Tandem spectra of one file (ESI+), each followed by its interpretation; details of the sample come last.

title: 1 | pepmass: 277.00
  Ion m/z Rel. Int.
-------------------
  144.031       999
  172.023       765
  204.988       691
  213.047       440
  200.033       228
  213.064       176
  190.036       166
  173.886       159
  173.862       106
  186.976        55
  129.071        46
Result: Reads as inorganic or metal-containing ion. This scan alone may not settle the call. RT 5.0 min.

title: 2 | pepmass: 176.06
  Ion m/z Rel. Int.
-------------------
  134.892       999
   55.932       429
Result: Reads as inorganic or metal-containing ion. This scan alone may not settle the call. RT 5.0 min.

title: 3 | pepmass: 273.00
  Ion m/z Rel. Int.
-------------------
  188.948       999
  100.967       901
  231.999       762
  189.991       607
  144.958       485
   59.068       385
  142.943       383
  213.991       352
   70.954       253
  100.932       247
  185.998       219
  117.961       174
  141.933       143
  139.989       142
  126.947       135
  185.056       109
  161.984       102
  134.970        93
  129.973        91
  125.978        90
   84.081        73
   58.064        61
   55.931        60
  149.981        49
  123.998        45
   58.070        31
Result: Reads as inorganic or metal-containing ion. RT 5.0 min.

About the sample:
Source: Mus musculus
Acquired on: ABI Sciex 5600 TripleTOF
Preparation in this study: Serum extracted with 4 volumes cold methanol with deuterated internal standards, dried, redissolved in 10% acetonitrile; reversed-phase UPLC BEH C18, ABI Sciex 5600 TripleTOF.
Genotype: Ahr knockout (Ahr-/-)
Material: serum
Treatment: none (chow diet)
Dataset: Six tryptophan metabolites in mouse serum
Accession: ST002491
